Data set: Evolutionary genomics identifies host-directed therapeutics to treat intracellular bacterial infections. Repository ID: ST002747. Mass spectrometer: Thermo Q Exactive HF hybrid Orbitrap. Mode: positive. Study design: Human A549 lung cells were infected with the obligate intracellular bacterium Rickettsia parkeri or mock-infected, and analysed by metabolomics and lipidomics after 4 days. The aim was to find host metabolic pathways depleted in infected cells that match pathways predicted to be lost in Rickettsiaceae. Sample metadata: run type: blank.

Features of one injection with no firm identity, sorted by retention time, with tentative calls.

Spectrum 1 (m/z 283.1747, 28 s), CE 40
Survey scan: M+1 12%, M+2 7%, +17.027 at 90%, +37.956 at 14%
m/z 265.1409 <4%>; 209.0778 <5%>; 177.1123 <12%> "C8H17O4+"; 133.0862 <43%> "C6H13O3+"; 123.0810 <10%> "C8H11O+"; 109.0655 <4%> "C7H9O+"; 97.0656 <8%> "C6H9O+"; 95.0862 <5%> "C7H11+"; 89.0605 <100%> "C4H9O2+"; 77.9070 <3%>
Assignment: Ion formula probably C12H27O7+. May be an in-source fragment.

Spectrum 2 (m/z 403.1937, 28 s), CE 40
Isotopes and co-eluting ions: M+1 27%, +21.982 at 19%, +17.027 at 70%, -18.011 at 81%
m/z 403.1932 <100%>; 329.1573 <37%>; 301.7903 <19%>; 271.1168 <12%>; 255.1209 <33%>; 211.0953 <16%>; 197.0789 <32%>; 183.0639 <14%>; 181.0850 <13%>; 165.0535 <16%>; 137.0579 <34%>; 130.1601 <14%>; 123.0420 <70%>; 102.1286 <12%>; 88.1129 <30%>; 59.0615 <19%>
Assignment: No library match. No confident formula. Fragments with one fitting formula: 130.1601 C8H20N+, 102.1286 C6H16N+, 88.1129 C5H14N+.

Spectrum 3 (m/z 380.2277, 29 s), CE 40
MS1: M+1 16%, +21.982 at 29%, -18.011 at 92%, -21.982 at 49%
m/z 380.2250 <19%>; 301.7767 <15%>; 295.2339 <13%>; 229.2535 <15%> "C15H33O+"; 123.0813 <20%> "C8H11O+"; 116.1452 <15%>; 113.0601 <23%> "C6H9O2+"; 102.1285 <15%> "C6H16N+"; 101.0603 <26%> "C5H9O2+"; 99.0449 <42%> "C5H7O2+"; 97.0656 <62%> "C6H9O+"; 95.0866 <15%> "C7H11+"; 85.0293 <13%> "C4H5O2+"; 74.0973 <100%> "C4H12N+"; 73.0656 <14%> "C4H9O+"; 55.0552 <19%> "C4H7+"
Assignment: Ion formula probably C17H34NO8+. Another ion of the same compound would help confirm this.

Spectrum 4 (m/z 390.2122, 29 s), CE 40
m/z 301.7836 <24%>; 220.9940 <12%>; 169.0866 <41%> "C9H13O3+"; 158.1110 <11%>; 153.0916 <14%> "C9H13O2+"; 127.0767 <14%> "C7H11O2+"; 125.0607 <20%> "C7H9O2+"; 123.0811 <40%> "C8H11O+"; 115.0760 <22%> "C6H11O2+"; 113.0602 <23%> "C6H9O2+"; 111.0811 <27%> "C7H11O+"; 111.0530 <12%>; 111.0448 <30%> "C6H7O2+"; 109.0656 <43%> "C7H9O+"; 107.0862 <13%> "C8H11+"; 102.1285 <33%> "C6H16N+"; 101.0606 <32%> "C5H9O2+"; 99.0446 <28%> "C5H7O2+"; 97.0657 <42%> "C6H9O+"; 95.0498 <17%> "C6H7O+"; 89.0607 <13%> "C4H9O2+"; 88.1130 <100%> "C5H14N+"; 85.1021 <11%> "C6H13+"; 85.0658 <12%> "C5H9O+"; 81.0709 <17%> "C6H9+"; 74.0975 <47%> "C4H12N+"; 60.0820 <16%> "C3H10N+"; 59.0502 <13%> "C3H7O+"; 57.0711 <11%> "C4H9+"; 55.0551 <13%> "C4H7+"
Assignment: Ion formula probably C18H32NO8+. The spectrum may be mixed.

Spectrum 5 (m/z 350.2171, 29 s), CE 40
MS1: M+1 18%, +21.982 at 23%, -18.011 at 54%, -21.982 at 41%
m/z 304.8999 <13%>; 301.7851 <23%>; 171.1207 <47%>; 143.0889 <18%>; 141.0725 <37%>; 133.1050 <27%>; 127.0566 <42%>; 123.0809 <42%> "C8H11O+"; 115.0761 <26%> "C6H11O2+"; 113.0606 <46%> "C6H9O2+"; 111.0812 <26%> "C7H11O+"; 109.0652 <24%> "C7H9O+"; 105.0736 <32%>; 101.0604 <45%> "C5H9O2+"; 99.0452 <22%> "C5H7O2+"; 97.0654 <100%> "C6H9O+"; 95.0863 <23%> "C7H11+"; 93.0700 <14%> "C7H9+"; 85.0656 <12%> "C5H9O+"; 79.0554 <13%> "C6H7+"; 69.0347 <15%> "C4H5O+"; 59.0500 <22%> "C3H7O+"; 57.0342 <14%> "C3H5O+"; 55.0552 <22%> "C4H7+"
Assignment: Ion formula probably C16H32NO7+.

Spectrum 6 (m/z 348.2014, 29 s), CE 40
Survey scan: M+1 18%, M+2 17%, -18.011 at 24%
m/z 252.9136 <3%>; 169.0866 <6%> "C9H13O3+"; 139.0755 <4%>; 127.0574 <3%>; 123.0809 <10%> "C8H11O+"; 121.1011 <4%> "C9H13+"; 115.0758 <4%>; 113.0602 <100%> "C6H9O2+"; 111.0813 <6%> "C7H11O+"; 109.0654 <12%> "C7H9O+"; 101.0604 <8%> "C5H9O2+"; 99.0810 <5%> "C6H11O+"; 99.0447 <9%> "C5H7O2+"; 97.0653 <12%> "C6H9O+"; 88.1129 <6%>; 81.0707 <5%> "C6H9+"; 74.0971 <3%>; 69.0344 <9%> "C4H5O+"; 59.0500 <3%>; 55.0552 <5%> "C4H7+"
Assignment: Tentatively Tetraethylene glycol dimethacrylate, C=C(C)C(=O)OCCOCCOCCOCCOC(=O)C(=C)C (C16H26O7, [M+NH4]+).
Structure candidates for C16H26O7 [M+NH4]+, most likely first: Tetraethylene glycol dimethacrylate, C=C(C)C(=O)OCCOCCOCCOCCOC(=O)C(=C)C (66%); other (34%)

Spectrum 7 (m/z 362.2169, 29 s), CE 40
m/z 327.1626 <13%>; 301.7840 <14%>; 169.0868 <11%> "C9H13O3+"; 141.0717 <13%> "C11H9+"; 139.0757 <9%> "C8H11O2+"; 137.0965 <10%> "C9H13O+"; 127.0566 <100%>; 125.0966 <13%> "C8H13O+"; 125.0601 <41%> "C7H9O2+"; 123.0808 <49%> "C8H11O+"; 121.1023 <11%> "C9H13+"; 119.0859 <9%> "C9H11+"; 115.0759 <11%> "C6H11O2+"; 113.0601 <27%> "C6H9O2+"; 111.0443 <17%> "C6H7O2+"; 109.0655 <32%> "C7H9O+"; 102.1283 <20%>; 101.0605 <27%> "C5H9O2+"; 99.0812 <14%> "C6H11O+"; 99.0449 <19%> "C5H7O2+"; 97.0654 <75%> "C6H9O+"; 95.0862 <30%> "C7H11+"; 93.0708 <11%> "C7H9+"; 88.1128 <30%>; 85.0289 <14%> "C4H5O2+"; 83.0498 <13%> "C5H7O+"; 81.0708 <13%> "C6H9+"; 79.0549 <8%> "C6H7+"; 68.0597 <8%>; 67.0550 <9%> "C5H7+"; 60.0818 <19%>; 59.0501 <18%> "C3H7O+"
Assignment: Composition C17H32NO7+; not identified further. This scan alone may not settle the call. The spectrum may be mixed.

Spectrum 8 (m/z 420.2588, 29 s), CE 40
m/z 304.1305 <7%>; 301.7861 <14%>; 179.1076 <7%> "C11H15O2+"; 171.1383 <16%> "C10H19O2+"; 141.0717 <7%> "C11H9+"; 130.1591 <8%> "C8H20N+"; 127.0568 <12%>; 125.0605 <11%> "C7H9O2+"; 123.0812 <14%> "C8H11O+"; 119.0863 <7%> "C9H11+"; 115.0760 <10%> "C6H11O2+"; 113.0600 <14%> "C6H9O2+"; 111.0815 <10%> "C7H11O+"; 111.0453 <11%> "C6H7O2+"; 109.0661 <9%> "C7H9O+"; 102.1284 <100%> "C6H16N+"; 101.0609 <8%> "C5H9O2+"; 100.1127 <8%> "C6H14N+"; 99.0448 <16%> "C5H7O2+"; 97.0658 <28%> "C6H9O+"; 95.0864 <14%> "C7H11+"; 95.0500 <7%> "C6H7O+"; 88.1129 <73%> "C5H14N+"; 85.1023 <14%> "C6H13+"; 79.0555 <8%> "C6H7+"; 74.0975 <30%> "C4H12N+"; 67.0551 <8%> "C5H7+"; 60.0817 <17%> "C3H10N+"
Assignment: Ion formula probably C20H38NO8+. The spectrum may be mixed.

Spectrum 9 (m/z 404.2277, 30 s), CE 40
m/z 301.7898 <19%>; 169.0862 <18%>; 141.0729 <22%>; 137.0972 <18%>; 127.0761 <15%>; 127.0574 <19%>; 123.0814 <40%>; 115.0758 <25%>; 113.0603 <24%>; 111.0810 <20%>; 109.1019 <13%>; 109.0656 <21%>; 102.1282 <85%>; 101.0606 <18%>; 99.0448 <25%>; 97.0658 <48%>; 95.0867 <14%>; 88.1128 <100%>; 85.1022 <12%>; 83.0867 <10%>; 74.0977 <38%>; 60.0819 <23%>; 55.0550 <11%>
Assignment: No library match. No confident formula. Fragments with one fitting formula: 137.0972 C9H13O+, 127.0761 C7H11O2+, 123.0814 C8H11O+, 115.0758 C6H11O2+, 113.0603 C6H9O2+, 111.0810 C7H11O+, 109.1019 C8H13+, 109.0656 C7H9O+, 102.1282 C6H16N+, 101.0606 C5H9O2+, 99.0448 C5H7O2+, 97.0658 C6H9O+, 88.1128 C5H14N+, 85.1022 C6H13+, 55.0550 C4H7+. The spectrum may be mixed.

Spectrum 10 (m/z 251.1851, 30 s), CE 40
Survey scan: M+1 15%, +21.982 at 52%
m/z 251.1846 <2%> "precursor"; 175.1335 <1%>; 125.0602 <1%>; 123.0812 <1%>; 117.0916 <11%> "C6H13O2+"; 98.9849 <7%>; 59.0501 <100%> "C3H7O+"; 57.0344 <6%> "C3H5O+"
Assignment: Tentatively Tetrapropylene glycol, CC(O)COC(C)COC(C)COC(C)CO (C12H26O5, [M+H]+). Likely class: Organooxygen compounds.
Structure candidates for C12H26O5 [M+H]+, most likely first: Tetrapropylene glycol, CC(O)COC(C)COC(C)COC(C)CO (54%); CC(O)COCC(C)OC(C)COCC(C)O (7%); 1-[2-[2-(2-hydroxypropoxy)propoxy]propoxy]propan-2-ol, CC(O)COCC(C)OCC(C)OCC(C)O (6%); 3-[3-[3-(3-hydroxypropoxy)propoxy]propoxy]propan-1-ol, OCCCOCCCOCCCOCCCO (4%); other (29%)

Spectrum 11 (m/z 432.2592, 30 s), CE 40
m/z 415.2537 <30%>; 301.7828 <14%>; 186.8988 <9%>; 177.1124 <10%> "C8H17O4+"; 133.0863 <44%> "C6H13O3+"; 130.1597 <34%>; 127.0757 <9%> "C7H11O2+"; 123.0813 <23%> "C8H11O+"; 121.1017 <11%> "C9H13+"; 119.0857 <13%> "C9H11+"; 113.0601 <13%> "C6H9O2+"; 111.0809 <9%> "C7H11O+"; 109.0653 <17%> "C7H9O+"; 107.0864 <9%> "C8H11+"; 102.1284 <83%>; 101.0613 <9%>; 100.1129 <20%>; 99.0448 <26%> "C5H7O2+"; 97.0655 <26%> "C6H9O+"; 89.0604 <63%> "C4H9O2+"; 88.1130 <100%>; 80.8759 <8%>; 74.0974 <50%>; 71.0547 <9%>; 60.0818 <10%>; 57.0709 <14%> "C4H9+"
Assignment: Ion formula probably C21H38NO8+. This spectrum alone may not be enough to confirm it. The spectrum may be mixed.

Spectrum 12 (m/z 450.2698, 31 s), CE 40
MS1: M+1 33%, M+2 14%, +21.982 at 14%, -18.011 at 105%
m/z 301.7841 <19%>; 269.0634 <13%>; 190.0172 <16%>; 188.9628 <14%>; 155.0711 <13%> "C8H11O3+"; 131.0709 <20%> "C6H11O3+"; 123.0813 <32%> "C8H11O+"; 115.0757 <25%> "C6H11O2+"; 113.0604 <24%> "C6H9O2+"; 111.0804 <13%> "C7H11O+"; 111.0449 <12%> "C6H7O2+"; 109.0658 <18%> "C7H9O+"; 106.0665 <13%>; 102.1287 <43%>; 101.0604 <29%> "C5H9O2+"; 99.0451 <44%> "C5H7O2+"; 97.0654 <58%> "C6H9O+"; 95.0868 <17%> "C7H11+"; 95.0504 <14%> "C6H7O+"; 93.0712 <15%> "C7H9+"; 88.1128 <100%>; 85.9229 <12%>; 83.0498 <14%> "C5H7O+"; 74.0975 <31%>; 71.0494 <11%> "C4H7O+"; 60.0818 <22%>; 59.0501 <19%> "C3H7O+"; 58.9262 <11%>; 57.0343 <13%> "C3H5O+"; 55.0552 <18%> "C4H7+"
Assignment: Ion formula probably C21H40NO9+.

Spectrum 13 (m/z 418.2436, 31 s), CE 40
m/z 301.7943 <11%>; 287.2100 <8%>; 137.0966 <11%> "C9H13O+"; 123.0810 <31%> "C8H11O+"; 113.0603 <12%> "C6H9O2+"; 109.0653 <15%> "C7H9O+"; 103.0998 <9%>; 102.1285 <59%>; 101.0604 <10%> "C5H9O2+"; 99.0449 <34%> "C5H7O2+"; 97.0657 <43%> "C6H9O+"; 95.0863 <13%> "C7H11+"; 88.1129 <100%>; 85.1020 <9%> "C6H13+"; 83.0500 <8%> "C5H7O+"; 78.1111 <8%>; 74.0974 <28%>; 60.0817 <17%>; 59.0614 <10%>; 55.0752 <8%>
Assignment: Composition C20H36NO8+; not identified further. This scan alone may not settle the call. The spectrum may be mixed.

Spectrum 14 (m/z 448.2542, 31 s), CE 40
m/z 442.9048 <13%>; 379.9070 <12%>; 287.2636 <13%>; 251.8498 <11%>; 175.0980 <11%> "C8H15O4+"; 169.0870 <14%> "C9H13O3+"; 140.0697 <11%>; 139.0760 <18%> "C8H11O2+"; 130.0743 <14%>; 127.0567 <13%>; 125.0610 <14%> "C7H9O2+"; 123.0813 <35%> "C8H11O+"; 118.8859 <11%>; 115.0761 <15%> "C6H11O2+"; 113.0603 <25%> "C6H9O2+"; 111.0810 <17%> "C7H11O+"; 109.0655 <21%> "C7H9O+"; 107.0865 <26%> "C8H11+"; 102.1283 <100%> "C6H16N+"; 101.0608 <15%> "C5H9O2+"; 99.0446 <55%> "C5H7O2+"; 99.0384 <10%>; 97.0655 <56%> "C6H9O+"; 95.0864 <20%> "C7H11+"; 93.0708 <16%> "C7H9+"; 88.1128 <91%> "C5H14N+"; 85.1022 <21%> "C6H13+"; 85.0297 <14%> "C4H5O2+"; 83.0499 <12%> "C5H7O+"; 81.0710 <14%> "C6H9+"; 79.0554 <13%> "C6H7+"; 74.0973 <65%> "C4H12N+"; 67.0553 <18%> "C5H7+"; 63.0178 <11%>; 60.0817 <14%> "C3H10N+"; 57.0348 <14%> "C3H5O+"
Assignment: Ion formula probably C21H38NO9+. The spectrum may be mixed.

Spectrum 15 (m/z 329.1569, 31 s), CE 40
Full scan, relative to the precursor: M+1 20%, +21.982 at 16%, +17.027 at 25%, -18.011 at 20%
m/z 329.1579 <49%> "precursor"; 311.9207 <3%>; 308.0036 <2%>; 301.7988 <6%>; 258.2362 <3%>; 255.1214 <9%> "C11H20NaO5+ (loss of C3H6O2)"; 197.0797 <6%> "C8H14NaO4+"; 183.0625 <5%>; 181.0839 <4%> "C8H14NaO3+"; 174.9928 <9%>; 137.0585 <8%> "C6H10NaO2+"; 136.9783 <2%>; 123.0817 <3%>; 123.0428 <6%> "C5H8NaO2+"; 101.0411 <3%>; 98.9849 <100%>; 97.0661 <4%>; 76.8739 <3%>; 57.0064 <3%>
Assignment: Ion C14H26NaO7+, likely [M+Na]+ of C14H26O7; structure open. This scan alone may not settle the call.
